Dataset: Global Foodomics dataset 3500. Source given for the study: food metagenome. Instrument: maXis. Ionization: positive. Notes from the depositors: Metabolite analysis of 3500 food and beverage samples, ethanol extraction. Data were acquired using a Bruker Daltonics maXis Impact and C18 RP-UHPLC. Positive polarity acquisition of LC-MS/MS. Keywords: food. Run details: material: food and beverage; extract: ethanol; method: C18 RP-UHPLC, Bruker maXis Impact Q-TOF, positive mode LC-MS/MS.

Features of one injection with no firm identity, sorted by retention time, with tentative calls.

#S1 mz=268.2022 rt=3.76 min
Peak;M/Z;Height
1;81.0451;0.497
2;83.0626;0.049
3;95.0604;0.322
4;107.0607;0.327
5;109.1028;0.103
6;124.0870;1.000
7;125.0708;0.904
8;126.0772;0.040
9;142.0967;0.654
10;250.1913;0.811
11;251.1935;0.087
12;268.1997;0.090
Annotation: Tentatively CCCCCCCC(=O)NC(CO)Cc1cnc[nH]1 (C14H25N3O2, [M+H]+). Likely class: Fatty Acyls. Confidence 0.64.
Candidates for C14H25N3O2 [M+H]+, with the chance of each: CCCCCCCC(=O)NC(CO)Cc1cnc[nH]1 0.64; other 0.36
Fragment ions: 81.0451 = C4H5N2+ (loss of C10H21NO2); 95.0604 = C5H7N2+ (loss of C9H19NO2); 107.0607 = C6H7N2+ (loss of C8H19NO2); 124.0870 = C6H10N3+ (loss of C8H16O2); 125.0708 = C6H9N2O+ (loss of C8H17NO); 142.0967 = C6H12N3O+ (loss of C8H14O); 250.1913 = C14H24N3O+ (loss of H2O); 268.1997 = precursor

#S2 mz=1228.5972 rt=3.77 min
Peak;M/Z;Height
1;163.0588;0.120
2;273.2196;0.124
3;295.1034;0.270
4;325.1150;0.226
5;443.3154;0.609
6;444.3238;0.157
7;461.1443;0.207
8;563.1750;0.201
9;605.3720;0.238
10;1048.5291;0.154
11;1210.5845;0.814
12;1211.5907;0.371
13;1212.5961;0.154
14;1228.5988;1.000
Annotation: Ion formula probably C56H94NO28+. Likely class: Steroids and steroid derivatives. Confidence 0.89.
Fragment ions: 325.1150 = C15H19NO7+•; 443.3154 = C28H43O4+; 444.3238 = C28H44O4+•; 461.1443 = C23H25O10+; 1048.5291 = C50H82NO22+ (loss of C6H12O6); 1210.5845 = C56H92NO27+ (loss of H2O); 1228.5988 = precursor

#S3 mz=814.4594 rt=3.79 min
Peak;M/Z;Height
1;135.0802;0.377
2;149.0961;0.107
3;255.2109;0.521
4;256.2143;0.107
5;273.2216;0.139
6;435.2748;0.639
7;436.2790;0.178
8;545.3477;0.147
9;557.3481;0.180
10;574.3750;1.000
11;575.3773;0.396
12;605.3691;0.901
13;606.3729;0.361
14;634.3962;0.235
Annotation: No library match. Formula: undetermined. Precursor loses C6H12O6 to 634.3962. Low-mass fragments fit 149.0961 C10H13O+, 135.0802 C9H11O+.

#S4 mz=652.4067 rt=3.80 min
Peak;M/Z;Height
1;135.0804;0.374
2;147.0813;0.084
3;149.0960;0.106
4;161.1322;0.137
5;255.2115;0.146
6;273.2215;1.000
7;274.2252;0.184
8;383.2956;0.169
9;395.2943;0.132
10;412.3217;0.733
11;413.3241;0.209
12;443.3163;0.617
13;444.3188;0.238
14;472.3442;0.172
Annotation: Ion formula probably C35H58NO10+. Confidence 0.59.
Fragment ions: 135.0804 = C9H11O+; 147.0813 = C10H11O+; 149.0960 = C10H13O+; 161.1322 = C12H17+; 255.2115 = C19H27+; 273.2215 = C19H29O+; 383.2956 = C26H39O2+; 395.2943 = C27H39O2+; 412.3217 = C27H42NO2+; 443.3163 = C28H43O4+

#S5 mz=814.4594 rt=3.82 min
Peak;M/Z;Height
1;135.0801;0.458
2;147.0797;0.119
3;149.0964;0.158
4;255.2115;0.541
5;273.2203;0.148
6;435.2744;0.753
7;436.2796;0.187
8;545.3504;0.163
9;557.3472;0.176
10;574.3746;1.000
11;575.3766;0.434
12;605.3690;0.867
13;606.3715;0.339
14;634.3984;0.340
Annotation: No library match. Formula: undetermined. Low-mass fragments fit 149.0964 C10H13O+, 135.0801 C9H11O+.

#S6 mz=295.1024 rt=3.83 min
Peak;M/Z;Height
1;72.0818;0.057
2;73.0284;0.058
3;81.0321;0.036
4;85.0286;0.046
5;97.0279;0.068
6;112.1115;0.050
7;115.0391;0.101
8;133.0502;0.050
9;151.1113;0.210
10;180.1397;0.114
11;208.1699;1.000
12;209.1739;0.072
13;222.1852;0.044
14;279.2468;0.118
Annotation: Ion formula C11H19O9+; adduct and structure open. A better scan would help confirm this. Much of the strong signal is not assigned to this ion.

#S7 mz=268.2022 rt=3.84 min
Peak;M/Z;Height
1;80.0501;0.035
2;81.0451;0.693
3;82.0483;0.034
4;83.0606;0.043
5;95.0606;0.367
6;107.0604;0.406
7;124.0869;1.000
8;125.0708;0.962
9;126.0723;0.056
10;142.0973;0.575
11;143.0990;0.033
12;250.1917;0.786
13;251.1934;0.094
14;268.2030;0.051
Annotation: Tentatively CCCCCCCC(=O)NC(CO)Cc1cnc[nH]1 (C14H25N3O2, [M+H]+). Confidence 0.64.
Candidates for C14H25N3O2 [M+H]+, with the chance of each: CCCCCCCC(=O)NC(CO)Cc1cnc[nH]1 0.64; other 0.36
Fragment ions: 81.0451 = C4H5N2+ (loss of C10H21NO2); 83.0606 = C4H7N2+ (loss of C10H19NO2); 95.0606 = C5H7N2+ (loss of C9H19NO2); 107.0604 = C6H7N2+ (loss of C8H19NO2); 124.0869 = C6H10N3+ (loss of C8H16O2); 125.0708 = C6H9N2O+ (loss of C8H17NO); 142.0973 = C6H12N3O+ (loss of C8H14O); 250.1917 = C14H24N3O+ (loss of H2O); 268.2030 = precursor

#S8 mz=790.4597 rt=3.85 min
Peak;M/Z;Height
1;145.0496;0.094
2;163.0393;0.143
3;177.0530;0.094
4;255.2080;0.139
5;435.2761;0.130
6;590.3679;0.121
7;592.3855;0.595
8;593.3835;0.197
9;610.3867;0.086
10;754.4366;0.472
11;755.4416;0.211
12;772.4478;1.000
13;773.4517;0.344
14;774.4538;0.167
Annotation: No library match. Formula: undetermined. Precursor loses H2O to 772.4478, 2 H2O to 754.4366. Low-mass fragments fit 145.0496 C6H9O4+.

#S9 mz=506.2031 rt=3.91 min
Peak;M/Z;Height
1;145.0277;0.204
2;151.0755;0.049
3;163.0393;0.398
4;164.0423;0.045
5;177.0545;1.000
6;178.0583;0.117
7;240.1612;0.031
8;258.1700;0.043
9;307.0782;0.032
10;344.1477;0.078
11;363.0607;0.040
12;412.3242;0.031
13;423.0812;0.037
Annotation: C25H32NO10+; most likely C25H28O10 as [M+NH4]+. No structure assigned. Confidence 0.85.
Candidates for C25H28O10 [M+NH4]+, with the chance of each: C=CCc1ccc(OC2OC(COC(=O)C=Cc3ccc(O)c(O)c3)C(O)C(O)C2O)c(OC)c1 0.40; other 0.60
Fragment ions: 145.0277 = C9H5O2+; 151.0755 = C9H11O2+; 163.0393 = C9H7O3+; 177.0545 = C10H9O3+; 258.1700 = C13H24NO4+; 344.1477 = C19H22NO5+ (loss of C6H10O5)

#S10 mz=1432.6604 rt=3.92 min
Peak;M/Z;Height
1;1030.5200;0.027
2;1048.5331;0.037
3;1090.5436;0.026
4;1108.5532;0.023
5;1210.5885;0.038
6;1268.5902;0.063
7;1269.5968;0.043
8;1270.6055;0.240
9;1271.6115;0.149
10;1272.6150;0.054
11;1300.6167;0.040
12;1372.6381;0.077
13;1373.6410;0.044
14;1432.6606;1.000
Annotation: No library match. Formula: undetermined. Precursor loses C2H4O2 to 1372.6381, C5H8O4 to 1300.6167, C6H10O5 to 1270.6055.

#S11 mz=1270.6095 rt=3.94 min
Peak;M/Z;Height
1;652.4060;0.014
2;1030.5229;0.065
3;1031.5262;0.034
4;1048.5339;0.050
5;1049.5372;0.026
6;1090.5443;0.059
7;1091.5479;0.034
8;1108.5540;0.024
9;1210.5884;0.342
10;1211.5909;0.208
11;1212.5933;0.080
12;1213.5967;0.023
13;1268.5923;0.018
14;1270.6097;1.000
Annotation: C58H96NO29+; most likely C58H95NO29 as [M+H]+. No structure assigned. Confidence 0.89.
Candidates for C58H95NO29 [M+H]+, with the chance of each: Esculeoside A, CC(=O)OC1CC(COC2OC(CO)C(O)C(O)C2O)CNC12OC1CC3C4CCC5CC(OC6OC(CO)C(OC7OC(CO)C(O)C(OC8OCC(O)C(O)C8O)C7OC7OC(CO)C(O)C(O)C7O)C(O)C6O)CCC5(C)C4CCC3(C)C1C2C 0.47; CC(=O)OC1C(OC2OC(CO)C(O)C(O)C2O)C(C)CNC12OC1CC3C4CCC5CC(OC6OC(CO)C(OC7OC(CO)C(O)C(OC8OCC(O)C(O)C8O)C7OC7OC(CO)C(O)C(O)C7O)C(O)C6O)CCC5(C)C4CCC3(C)C1C2C 0.09; CC(=O)OC1CC(COC2OC(CO)C(O)C(O)C2O)CNC12OC1CC3C4CCC5CC(OC6OC(CO)C(OC7OC(CO)C(OC8OCC(O)C(O)C8O)C(O)C7OC7OC(CO)C(O)C(O)C7O)C(O)C6O)CCC5(C)C4CCC3(C)C1C2C 0.09; CC(=O)OC1CC(COC2OC(CO)C(O)C(O)C2O)CNC12OC1CC3C4CCC5CC(OC6OC(CO)C(OC7OC(CO)C(O)C(O)C7OC7OC(CO)C(O)C(OC8OCC(O)C(O)C8O)C7O)C(O)C6O)CCC5(C)C4CCC3(C)C1C2C 0.06; other 0.29
Fragment ions: 1031.5262 = C47H83O24+; 1049.5372 = C47H85O25+; 1090.5443 = C52H84NO23+ (loss of C6H12O6); 1091.5479 = C49H87O26+ (loss of C9H9NO3); 1108.5540 = C52H86NO24+ (loss of C6H10O5); 1210.5884 = C56H92NO27+ (loss of C2H4O2); 1211.5909 = C56H93NO27+•; 1270.6097 = precursor

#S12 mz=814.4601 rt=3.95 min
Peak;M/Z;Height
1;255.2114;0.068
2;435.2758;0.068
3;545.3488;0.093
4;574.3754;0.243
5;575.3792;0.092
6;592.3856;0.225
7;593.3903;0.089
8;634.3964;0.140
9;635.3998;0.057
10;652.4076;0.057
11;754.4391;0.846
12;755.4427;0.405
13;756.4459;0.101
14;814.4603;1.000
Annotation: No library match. Formula: undetermined. Precursor loses C2H4O2 to 754.4391, C6H12O6 to 634.3964.

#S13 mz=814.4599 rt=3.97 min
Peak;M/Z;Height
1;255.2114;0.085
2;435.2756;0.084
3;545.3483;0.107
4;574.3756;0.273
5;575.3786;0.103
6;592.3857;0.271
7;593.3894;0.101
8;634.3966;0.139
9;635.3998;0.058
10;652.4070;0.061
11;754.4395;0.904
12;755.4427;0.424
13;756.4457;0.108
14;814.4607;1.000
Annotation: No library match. Formula: undetermined. Precursor loses C2H4O2 to 754.4395, C6H12O6 to 634.3966.

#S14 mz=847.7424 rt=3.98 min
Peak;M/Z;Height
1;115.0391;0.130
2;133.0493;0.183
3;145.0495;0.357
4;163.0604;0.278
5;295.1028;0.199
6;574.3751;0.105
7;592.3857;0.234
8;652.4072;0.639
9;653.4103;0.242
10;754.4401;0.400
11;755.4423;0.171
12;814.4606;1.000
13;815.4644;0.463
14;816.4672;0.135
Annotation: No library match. Formula: undetermined. Low-mass fragments fit 145.0495 C6H9O4+, 115.0391 C5H7O3+.

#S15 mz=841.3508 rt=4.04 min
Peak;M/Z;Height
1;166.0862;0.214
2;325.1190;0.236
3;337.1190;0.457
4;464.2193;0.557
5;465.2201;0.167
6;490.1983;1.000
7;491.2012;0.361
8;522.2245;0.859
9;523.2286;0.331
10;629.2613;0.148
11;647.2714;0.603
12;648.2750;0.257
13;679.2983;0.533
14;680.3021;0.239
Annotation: Ion formula probably C41H53N4O15+. Confidence 0.71.
Candidates for C41H52N4O15 [M+H]+, with the chance of each: COC(=O)C1C(=O)c2c([nH]c(Cc3[nH]c(C=O)c(C)c3CCOC3OC(CO)C(O)C(O)C3O)c2C)C1c1[nH]c(CC2NC(=O)C(C(O)CO)=C2C)c(C)c1CCC(=O)O 0.28; other 0.72
Fragment ions: 166.0862 = C9H12NO2+; 325.1190 = C18H17N2O4+; 679.2983 = C35H43N4O10+ (loss of C6H10O5)

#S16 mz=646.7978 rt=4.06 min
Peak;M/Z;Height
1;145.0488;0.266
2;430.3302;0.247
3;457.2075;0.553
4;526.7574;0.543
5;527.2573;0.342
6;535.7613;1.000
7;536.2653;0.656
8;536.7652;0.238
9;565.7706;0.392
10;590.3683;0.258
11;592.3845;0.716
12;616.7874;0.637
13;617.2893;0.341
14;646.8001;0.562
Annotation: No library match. Formula: undetermined. Precursor loses CH2O to 616.7874.

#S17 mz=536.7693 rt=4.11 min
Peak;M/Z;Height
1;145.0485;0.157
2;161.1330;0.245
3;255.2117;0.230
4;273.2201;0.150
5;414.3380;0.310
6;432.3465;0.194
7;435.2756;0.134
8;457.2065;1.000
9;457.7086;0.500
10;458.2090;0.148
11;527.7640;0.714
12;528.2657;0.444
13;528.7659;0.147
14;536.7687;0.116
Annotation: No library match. Formula: undetermined. Low-mass fragments fit 161.1330 C12H17+.

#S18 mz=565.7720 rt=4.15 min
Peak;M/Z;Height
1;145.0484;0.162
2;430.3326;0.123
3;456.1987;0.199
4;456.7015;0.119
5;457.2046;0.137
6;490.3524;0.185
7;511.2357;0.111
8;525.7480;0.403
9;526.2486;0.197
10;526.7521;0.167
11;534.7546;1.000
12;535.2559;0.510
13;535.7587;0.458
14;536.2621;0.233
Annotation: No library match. Formula: undetermined.

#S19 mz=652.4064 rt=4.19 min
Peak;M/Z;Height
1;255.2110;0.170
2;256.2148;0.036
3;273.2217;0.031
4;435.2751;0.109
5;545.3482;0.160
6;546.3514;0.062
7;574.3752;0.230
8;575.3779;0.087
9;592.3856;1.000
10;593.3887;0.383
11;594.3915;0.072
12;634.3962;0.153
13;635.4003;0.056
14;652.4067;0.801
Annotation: C35H58NO10+; most likely C35H57NO10 as [M+H]+. No structure assigned. Confidence 0.87.
Candidates for C35H57NO10 [M+H]+, with the chance of each: CC(=O)OC1CC(CO)CNC12OC1CC3C4CCC5CC(OC6OC(CO)C(O)C(O)C6O)CCC5(C)C4CCC3(C)C1C2C (in silico) 0.21; other 0.79
Fragment ions: 255.2110 = C19H27+; 435.2751 = C25H39O6+; 545.3482 = C32H49O7+ (loss of C3H9NO3); 574.3752 = C33H52NO7+ (loss of C2H6O3); 592.3856 = C33H54NO8+ (loss of C2H4O2); 634.3962 = C35H56NO9+ (loss of H2O); 652.4067 = precursor

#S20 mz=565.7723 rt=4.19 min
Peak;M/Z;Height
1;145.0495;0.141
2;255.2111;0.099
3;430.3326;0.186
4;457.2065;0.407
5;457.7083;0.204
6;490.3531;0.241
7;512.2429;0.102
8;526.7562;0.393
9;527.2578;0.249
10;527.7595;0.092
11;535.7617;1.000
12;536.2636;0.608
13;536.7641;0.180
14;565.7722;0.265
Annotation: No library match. Formula: undetermined. Precursor loses CH2O to 535.7617. Low-mass fragments fit 145.0495 C6H9O4+.

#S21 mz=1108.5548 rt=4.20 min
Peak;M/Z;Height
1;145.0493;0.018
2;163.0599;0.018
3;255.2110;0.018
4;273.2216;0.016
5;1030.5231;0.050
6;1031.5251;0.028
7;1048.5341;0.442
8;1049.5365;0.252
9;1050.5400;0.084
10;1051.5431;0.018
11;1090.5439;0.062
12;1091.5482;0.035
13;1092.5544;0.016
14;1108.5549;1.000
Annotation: Tentatively CC(=O)OC1C(C)CNC2C(C)C3C(CC4C5CCC6CC(OC7OC(CO)C(OC8OC(CO)C(O)C(OC9OCC(O)C(O)C9O)C8OC8OC(CO)C(O)C(O)C8O)C(O)C7O)CCC6(C)C5CCC43C)OC21O or a related isomer (C52H85NO24, [M+H]+). Likely class: Steroids and steroid derivatives. A better scan would help confirm this. Confidence 0.66.
Candidates for C52H85NO24 [M+H]+, with the chance of each: CC(=O)OC1C(C)CNC2C(C)C3C(CC4C5CCC6CC(OC7OC(CO)C(OC8OC(CO)C(O)C(OC9OCC(O)C(O)C9O)C8OC8OC(CO)C(O)C(O)C8O)C(O)C7O)CCC6(C)C5CCC43C)OC21O 0.14; CC(=O)OC1CC(CO)CNC12OC1CC3C4CCC5CC(OC6OC(CO)C(OC7OC(CO)C(O)C(OC8OCC(O)C(O)C8O)C7OC7OC(CO)C(O)C(O)C7O)C(O)C6O)CCC5(C)C4CCC3(C)C1C2C (in silico) 0.04; other 0.82
Fragment ions: 145.0493 = C6H9O4+; 163.0599 = C6H11O5+; 255.2110 = C19H27+; 1030.5231 = C50H80NO21+ (loss of C2H6O3); 1031.5251 = C47H83O24+ (loss of C5H3N); 1048.5341 = C50H82NO22+ (loss of C2H4O2); 1049.5365 = C50H83NO22+•; 1090.5439 = C52H84NO23+ (loss of H2O); 1108.5549 = precursor

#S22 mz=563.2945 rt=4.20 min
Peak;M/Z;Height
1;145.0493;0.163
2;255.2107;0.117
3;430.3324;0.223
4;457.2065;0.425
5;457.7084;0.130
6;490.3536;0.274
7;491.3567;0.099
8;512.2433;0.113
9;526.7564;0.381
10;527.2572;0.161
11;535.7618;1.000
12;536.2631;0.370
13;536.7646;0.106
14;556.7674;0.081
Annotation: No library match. Formula: undetermined.

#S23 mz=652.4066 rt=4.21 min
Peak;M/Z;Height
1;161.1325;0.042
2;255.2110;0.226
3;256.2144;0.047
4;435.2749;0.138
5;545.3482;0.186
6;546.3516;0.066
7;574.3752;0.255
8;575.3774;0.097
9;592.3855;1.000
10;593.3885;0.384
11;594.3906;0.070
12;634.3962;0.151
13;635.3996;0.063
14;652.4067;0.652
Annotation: C35H58NO10+; most likely C35H57NO10 as [M+H]+. No structure assigned. Confidence 0.87.
Candidates for C35H57NO10 [M+H]+, with the chance of each: CC(=O)OC1CC(CO)CNC12OC1CC3C4CCC5CC(OC6OC(CO)C(O)C(O)C6O)CCC5(C)C4CCC3(C)C1C2C (in silico) 0.21; other 0.79
Fragment ions: 161.1325 = C12H17+; 255.2110 = C19H27+; 435.2749 = C25H39O6+; 545.3482 = C32H49O7+ (loss of C3H9NO3); 574.3752 = C33H52NO7+ (loss of C2H6O3); 592.3855 = C33H54NO8+ (loss of C2H4O2); 634.3962 = C35H56NO9+ (loss of H2O); 652.4067 = precursor

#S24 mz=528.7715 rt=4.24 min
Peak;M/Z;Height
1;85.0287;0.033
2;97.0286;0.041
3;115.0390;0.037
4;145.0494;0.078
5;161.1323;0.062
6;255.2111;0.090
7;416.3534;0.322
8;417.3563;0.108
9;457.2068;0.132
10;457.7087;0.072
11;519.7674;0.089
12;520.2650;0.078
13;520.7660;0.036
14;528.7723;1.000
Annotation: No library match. Formula: undetermined. Low-mass fragments fit 161.1323 C12H17+, 145.0494 C6H9O4+, 115.0390 C5H7O3+, 97.0286 C5H5O2+, 85.0287 C4H5O2+.

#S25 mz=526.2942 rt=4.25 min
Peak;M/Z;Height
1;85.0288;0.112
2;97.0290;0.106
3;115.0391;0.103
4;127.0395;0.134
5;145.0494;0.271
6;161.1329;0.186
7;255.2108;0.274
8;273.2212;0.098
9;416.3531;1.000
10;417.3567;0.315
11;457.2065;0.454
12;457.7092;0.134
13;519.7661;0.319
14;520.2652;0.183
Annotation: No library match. Formula: undetermined. Low-mass fragments fit 161.1329 C12H17+, 127.0395 C6H7O3+, 115.0391 C5H7O3+, 85.0288 C4H5O2+.

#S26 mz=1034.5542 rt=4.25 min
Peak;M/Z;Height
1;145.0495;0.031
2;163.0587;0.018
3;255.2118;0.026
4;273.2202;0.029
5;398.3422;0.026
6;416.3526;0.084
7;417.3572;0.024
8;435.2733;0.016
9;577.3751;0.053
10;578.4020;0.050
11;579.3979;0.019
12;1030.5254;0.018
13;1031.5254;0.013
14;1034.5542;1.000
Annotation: Likely Tomatine, CC1CCC2(NC1)OC1CC3C4CCC5CC(OC6OC(CO)C(OC7OC(CO)C(O)C(OC8OCC(O)C(O)C8O)C7OC7OC(CO)C(O)C(O)C7O)C(O)C6O)CCC5(C)C4CCC3(C)C1C2C or a close isomer (C50H83NO21, [M+H]+). Confidence 0.84.
Candidates for C50H83NO21 [M+H]+, with the chance of each: Tomatine, CC1CCC2(NC1)OC1CC3C4CCC5CC(OC6OC(CO)C(OC7OC(CO)C(O)C(OC8OCC(O)C(O)C8O)C7OC7OC(CO)C(O)C(O)C7O)C(O)C6O)CCC5(C)C4CCC3(C)C1C2C 0.84; CC1CCC2(NC1)OC1CC3C4CCC5CC(OC6OC(CO)C(OC7OC(CO)C(OC8OCC(O)C(O)C8O)C(O)C7OC7OC(CO)C(O)C(O)C7O)C(O)C6O)CCC5(C)C4CCC3(C)C1C2C 0.04; other 0.12
Fragment ions: 145.0495 = C6H9O4+; 273.2202 = C19H29O+; 398.3422 = C27H44NO+; 416.3526 = C27H46NO2+; 435.2733 = C25H39O6+; 577.3751 = C33H53O8+; 1034.5542 = precursor

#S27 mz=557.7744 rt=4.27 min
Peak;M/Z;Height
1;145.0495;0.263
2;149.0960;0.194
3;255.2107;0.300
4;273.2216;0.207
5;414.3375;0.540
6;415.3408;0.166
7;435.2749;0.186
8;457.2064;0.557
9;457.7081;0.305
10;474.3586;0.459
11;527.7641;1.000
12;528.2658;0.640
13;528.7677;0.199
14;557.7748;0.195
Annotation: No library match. Formula: undetermined. Precursor loses CH2O to 527.7641. Low-mass fragments fit 149.0960 C10H13O+, 145.0495 C6H9O4+.

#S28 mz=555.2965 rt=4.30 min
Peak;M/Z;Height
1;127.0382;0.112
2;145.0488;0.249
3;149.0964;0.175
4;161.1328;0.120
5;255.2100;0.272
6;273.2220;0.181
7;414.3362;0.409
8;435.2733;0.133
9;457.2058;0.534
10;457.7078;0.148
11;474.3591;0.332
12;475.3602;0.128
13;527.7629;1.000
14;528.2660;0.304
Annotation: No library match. Formula: undetermined. Low-mass fragments fit 161.1328 C12H17+, 149.0964 C10H13O+.

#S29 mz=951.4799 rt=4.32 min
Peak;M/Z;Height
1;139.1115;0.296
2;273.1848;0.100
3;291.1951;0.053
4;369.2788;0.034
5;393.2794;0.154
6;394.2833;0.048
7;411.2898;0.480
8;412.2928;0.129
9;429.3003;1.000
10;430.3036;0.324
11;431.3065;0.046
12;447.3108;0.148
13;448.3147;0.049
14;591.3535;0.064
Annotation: C45H75O21+; most likely C45H74O21 as [M+H]+. No structure assigned. Likely class: Steroids and steroid derivatives. Confidence 0.80.
Fragment ions: 139.1115 = C9H15O+; 273.1848 = C18H25O2+; 291.1951 = C18H27O3+; 393.2794 = C27H37O2+; 411.2898 = C27H39O3+; 429.3003 = C27H41O4+; 447.3108 = C27H43O5+; 591.3535 = C33H51O9+
